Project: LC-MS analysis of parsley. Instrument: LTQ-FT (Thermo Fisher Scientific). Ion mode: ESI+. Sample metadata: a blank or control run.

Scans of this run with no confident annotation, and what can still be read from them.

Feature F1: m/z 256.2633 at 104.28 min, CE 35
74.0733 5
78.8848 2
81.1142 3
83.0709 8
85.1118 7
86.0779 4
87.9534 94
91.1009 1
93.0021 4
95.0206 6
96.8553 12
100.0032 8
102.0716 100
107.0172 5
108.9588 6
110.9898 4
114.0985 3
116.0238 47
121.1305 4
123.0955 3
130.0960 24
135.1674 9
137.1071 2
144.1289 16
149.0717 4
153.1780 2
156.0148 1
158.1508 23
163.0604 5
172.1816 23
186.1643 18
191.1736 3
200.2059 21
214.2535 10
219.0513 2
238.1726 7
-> Unassigned.

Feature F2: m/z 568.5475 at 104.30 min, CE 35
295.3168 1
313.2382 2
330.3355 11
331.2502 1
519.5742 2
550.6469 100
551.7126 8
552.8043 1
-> Likely inorganic or metal-containing ion. This scan alone may not settle the call.

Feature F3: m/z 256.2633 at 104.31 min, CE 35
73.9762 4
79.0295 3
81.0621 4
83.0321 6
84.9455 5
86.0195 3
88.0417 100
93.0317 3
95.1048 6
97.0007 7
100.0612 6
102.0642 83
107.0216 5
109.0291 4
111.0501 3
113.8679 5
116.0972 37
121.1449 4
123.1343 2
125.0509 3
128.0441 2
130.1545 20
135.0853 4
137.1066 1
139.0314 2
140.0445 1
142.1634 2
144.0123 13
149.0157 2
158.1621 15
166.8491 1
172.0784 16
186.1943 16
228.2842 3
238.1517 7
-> Ion formula probably C16H34NO+. Some main peaks are unassigned, so the spectrum may be mixed.

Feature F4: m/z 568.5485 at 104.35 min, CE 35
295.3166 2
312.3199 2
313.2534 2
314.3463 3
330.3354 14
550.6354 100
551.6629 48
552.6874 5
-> Likely inorganic or metal-containing ion.

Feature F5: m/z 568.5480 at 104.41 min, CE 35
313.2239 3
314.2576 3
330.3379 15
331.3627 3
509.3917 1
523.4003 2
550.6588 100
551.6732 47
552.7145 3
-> Likely inorganic or metal-containing ion. This scan alone may not settle the call.

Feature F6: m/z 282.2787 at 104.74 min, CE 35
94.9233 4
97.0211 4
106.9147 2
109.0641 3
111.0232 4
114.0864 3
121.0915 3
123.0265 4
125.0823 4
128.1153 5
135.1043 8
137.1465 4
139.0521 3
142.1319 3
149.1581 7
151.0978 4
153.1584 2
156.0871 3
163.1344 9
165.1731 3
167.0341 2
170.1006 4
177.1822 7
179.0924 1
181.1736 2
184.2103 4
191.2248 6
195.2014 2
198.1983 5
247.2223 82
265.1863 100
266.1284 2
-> Ion formula probably C18H36NO+. This scan alone may not settle the call. Some main peaks are unassigned, so the spectrum may be mixed.

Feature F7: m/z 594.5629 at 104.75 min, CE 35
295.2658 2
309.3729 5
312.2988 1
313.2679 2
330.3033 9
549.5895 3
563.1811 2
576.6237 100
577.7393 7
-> Likely inorganic or metal-containing ion. This scan alone may not settle the call.

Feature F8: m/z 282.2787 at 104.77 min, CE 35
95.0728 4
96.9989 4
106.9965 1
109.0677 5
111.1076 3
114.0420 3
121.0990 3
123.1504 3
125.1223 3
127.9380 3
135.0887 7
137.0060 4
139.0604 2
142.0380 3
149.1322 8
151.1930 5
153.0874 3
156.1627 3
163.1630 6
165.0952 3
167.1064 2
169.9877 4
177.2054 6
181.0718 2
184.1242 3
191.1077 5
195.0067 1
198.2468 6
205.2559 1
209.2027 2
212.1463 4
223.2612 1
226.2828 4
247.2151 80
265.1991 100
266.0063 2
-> Ion formula probably C18H36NO+. This scan alone may not settle the call. Some main peaks are unassigned, so the spectrum may be mixed.

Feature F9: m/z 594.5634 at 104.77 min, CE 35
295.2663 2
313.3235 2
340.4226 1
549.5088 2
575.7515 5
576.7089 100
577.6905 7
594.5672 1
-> Likely inorganic or metal-containing ion.

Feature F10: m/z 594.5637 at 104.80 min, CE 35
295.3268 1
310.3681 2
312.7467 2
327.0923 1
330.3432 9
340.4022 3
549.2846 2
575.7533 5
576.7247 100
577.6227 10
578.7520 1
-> Likely inorganic or metal-containing ion. This scan alone may not settle the call.

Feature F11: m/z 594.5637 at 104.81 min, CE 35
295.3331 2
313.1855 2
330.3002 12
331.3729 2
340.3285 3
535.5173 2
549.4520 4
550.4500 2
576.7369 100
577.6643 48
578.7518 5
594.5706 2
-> Likely inorganic or metal-containing ion. This scan alone may not settle the call.

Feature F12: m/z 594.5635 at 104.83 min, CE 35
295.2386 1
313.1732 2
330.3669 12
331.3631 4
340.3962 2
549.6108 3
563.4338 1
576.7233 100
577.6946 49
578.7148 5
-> Likely inorganic or metal-containing ion. This scan alone may not settle the call.

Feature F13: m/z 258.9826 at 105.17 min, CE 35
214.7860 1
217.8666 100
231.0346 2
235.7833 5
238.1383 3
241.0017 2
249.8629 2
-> Ion formula probably C7H8BrN4O2+. Some main peaks are unassigned, so the spectrum may be mixed.

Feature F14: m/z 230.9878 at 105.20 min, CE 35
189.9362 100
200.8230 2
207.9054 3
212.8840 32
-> Likely inorganic or metal-containing ion.

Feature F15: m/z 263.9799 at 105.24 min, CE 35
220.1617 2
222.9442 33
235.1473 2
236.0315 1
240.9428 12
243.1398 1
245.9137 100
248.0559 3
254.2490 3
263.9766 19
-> Likely inorganic or metal-containing ion.

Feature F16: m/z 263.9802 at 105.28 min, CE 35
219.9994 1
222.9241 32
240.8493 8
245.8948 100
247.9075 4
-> Likely inorganic or metal-containing ion.
